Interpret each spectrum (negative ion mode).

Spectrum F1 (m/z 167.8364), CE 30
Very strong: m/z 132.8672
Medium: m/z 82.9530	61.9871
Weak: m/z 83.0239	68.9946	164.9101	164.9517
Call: Likely inorganic or metal-containing ion. RT 893 s.

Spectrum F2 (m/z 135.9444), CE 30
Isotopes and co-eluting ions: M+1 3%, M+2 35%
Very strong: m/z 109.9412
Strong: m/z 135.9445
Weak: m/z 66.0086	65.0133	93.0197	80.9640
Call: Likely inorganic or metal-containing ion. RT 893 s.

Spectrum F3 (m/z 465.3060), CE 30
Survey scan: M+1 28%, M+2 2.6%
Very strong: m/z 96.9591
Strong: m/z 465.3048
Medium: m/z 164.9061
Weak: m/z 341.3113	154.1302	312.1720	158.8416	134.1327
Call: Formula candidates: C27H45O4S- (score 0.09, explains 38%). RT 894 s.

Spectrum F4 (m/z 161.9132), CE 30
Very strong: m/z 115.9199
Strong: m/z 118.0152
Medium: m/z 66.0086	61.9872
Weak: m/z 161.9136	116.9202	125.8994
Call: Likely inorganic or metal-containing ion. The spectrum may be mixed. RT 894 s.

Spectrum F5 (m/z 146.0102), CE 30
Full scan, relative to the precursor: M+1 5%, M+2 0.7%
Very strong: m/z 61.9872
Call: Likely inorganic or metal-containing ion. A better scan would help confirm this. RT 895 s.

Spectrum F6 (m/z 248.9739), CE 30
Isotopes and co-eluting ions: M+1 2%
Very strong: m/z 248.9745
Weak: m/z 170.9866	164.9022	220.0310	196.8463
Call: Likely inorganic or metal-containing ion. RT 895 s.

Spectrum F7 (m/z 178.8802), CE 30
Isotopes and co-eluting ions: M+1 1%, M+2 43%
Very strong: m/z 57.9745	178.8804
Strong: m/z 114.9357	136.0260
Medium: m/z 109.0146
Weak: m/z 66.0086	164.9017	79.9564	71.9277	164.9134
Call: Likely inorganic or metal-containing ion. RT 895 s.

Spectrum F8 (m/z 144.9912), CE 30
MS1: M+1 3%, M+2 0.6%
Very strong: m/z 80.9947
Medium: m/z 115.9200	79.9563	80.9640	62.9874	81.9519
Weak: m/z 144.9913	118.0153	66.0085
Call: Likely inorganic or metal-containing ion. RT 896 s.

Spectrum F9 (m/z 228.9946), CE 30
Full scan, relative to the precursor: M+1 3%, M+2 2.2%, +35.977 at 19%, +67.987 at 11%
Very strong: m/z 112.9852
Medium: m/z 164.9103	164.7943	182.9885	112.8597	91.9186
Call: Best ion formula, uncertain: C4H3F6O4-. RT 896 s.
Annotated peaks: m/z 112.9852 C2F3O2- | m/z 182.9885 C3HF6O2-

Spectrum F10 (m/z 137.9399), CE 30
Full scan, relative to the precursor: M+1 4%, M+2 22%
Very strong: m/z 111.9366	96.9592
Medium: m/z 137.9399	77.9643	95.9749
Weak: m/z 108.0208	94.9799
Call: Likely inorganic or metal-containing ion. RT 897 s.

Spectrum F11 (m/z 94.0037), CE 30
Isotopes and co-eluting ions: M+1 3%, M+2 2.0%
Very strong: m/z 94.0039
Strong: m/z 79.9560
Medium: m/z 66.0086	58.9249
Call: Likely inorganic or metal-containing ion. RT 897 s.

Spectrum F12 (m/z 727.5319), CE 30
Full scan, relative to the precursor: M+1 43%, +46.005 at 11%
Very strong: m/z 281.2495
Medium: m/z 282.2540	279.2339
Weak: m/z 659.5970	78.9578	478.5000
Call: Best ion formula, uncertain: C41H76O8P-. A better scan would help confirm this. RT 897 s.

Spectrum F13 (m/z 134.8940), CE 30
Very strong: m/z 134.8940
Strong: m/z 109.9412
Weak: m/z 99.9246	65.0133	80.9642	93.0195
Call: Likely inorganic or metal-containing ion. RT 897 s.

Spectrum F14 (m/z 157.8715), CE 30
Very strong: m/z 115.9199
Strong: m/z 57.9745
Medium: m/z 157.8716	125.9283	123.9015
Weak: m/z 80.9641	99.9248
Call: Likely inorganic or metal-containing ion. The spectrum may be mixed. RT 898 s.

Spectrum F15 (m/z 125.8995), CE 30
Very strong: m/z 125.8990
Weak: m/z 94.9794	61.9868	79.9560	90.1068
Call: Likely inorganic or metal-containing ion. The spectrum may be mixed. RT 898 s.

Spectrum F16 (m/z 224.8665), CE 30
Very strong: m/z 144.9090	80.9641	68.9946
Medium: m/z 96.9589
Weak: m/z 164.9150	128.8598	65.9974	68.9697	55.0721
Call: Likely inorganic or metal-containing ion. RT 898 s.

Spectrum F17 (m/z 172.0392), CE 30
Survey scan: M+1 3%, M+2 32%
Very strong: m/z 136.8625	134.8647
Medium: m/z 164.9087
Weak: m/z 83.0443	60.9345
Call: Likely inorganic or metal-containing ion. A better scan would help confirm this. RT 898 s.

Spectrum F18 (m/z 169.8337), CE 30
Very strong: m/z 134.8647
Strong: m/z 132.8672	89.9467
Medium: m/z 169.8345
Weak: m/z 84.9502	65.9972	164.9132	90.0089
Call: Likely inorganic or metal-containing ion. RT 898 s.

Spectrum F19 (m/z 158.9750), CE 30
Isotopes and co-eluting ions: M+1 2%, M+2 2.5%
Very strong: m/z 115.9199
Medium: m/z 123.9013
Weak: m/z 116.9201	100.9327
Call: Likely inorganic or metal-containing ion. RT 899 s.

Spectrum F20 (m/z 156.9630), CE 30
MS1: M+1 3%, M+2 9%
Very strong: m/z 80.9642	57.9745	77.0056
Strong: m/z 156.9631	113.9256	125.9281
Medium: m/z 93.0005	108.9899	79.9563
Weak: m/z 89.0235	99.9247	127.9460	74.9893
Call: Likely inorganic or metal-containing ion. RT 899 s.

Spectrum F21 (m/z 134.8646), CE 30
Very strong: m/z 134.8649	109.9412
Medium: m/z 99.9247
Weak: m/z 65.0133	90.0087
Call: Likely inorganic or metal-containing ion. The spectrum may be mixed. RT 899 s.

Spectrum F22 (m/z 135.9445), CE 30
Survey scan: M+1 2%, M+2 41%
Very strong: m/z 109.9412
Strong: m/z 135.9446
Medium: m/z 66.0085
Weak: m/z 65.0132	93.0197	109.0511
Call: Likely inorganic or metal-containing ion. A better scan would help confirm this. RT 900 s.

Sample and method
Species: Homo sapiens
MS platform: Thermo Q Exactive Orbitrap
Preparation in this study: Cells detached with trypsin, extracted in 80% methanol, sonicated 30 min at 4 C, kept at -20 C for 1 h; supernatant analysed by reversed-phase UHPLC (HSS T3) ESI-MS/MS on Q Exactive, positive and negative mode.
Time: 24 h
Strain: T24 bladder cancer cell line
Treatment: normoxia (control)
Material: cultured cells
Method: negative mode, reversed phase
Title: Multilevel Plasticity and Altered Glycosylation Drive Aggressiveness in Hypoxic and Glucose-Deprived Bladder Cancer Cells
